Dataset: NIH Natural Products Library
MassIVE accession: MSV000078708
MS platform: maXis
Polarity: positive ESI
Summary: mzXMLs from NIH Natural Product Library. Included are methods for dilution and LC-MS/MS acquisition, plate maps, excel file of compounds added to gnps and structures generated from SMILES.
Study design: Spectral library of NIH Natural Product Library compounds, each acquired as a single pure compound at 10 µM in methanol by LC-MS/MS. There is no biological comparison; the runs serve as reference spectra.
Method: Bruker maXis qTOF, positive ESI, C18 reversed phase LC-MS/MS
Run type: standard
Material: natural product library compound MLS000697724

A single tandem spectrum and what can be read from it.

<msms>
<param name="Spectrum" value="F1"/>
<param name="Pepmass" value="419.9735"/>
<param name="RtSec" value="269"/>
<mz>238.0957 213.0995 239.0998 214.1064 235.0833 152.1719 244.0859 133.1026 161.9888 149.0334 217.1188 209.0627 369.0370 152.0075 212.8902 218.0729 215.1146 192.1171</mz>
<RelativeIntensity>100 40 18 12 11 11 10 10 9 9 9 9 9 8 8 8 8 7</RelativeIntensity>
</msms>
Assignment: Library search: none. Candidate ion formulas, none certain: C12H17BrClKN3O4+ (81% of fragment height).
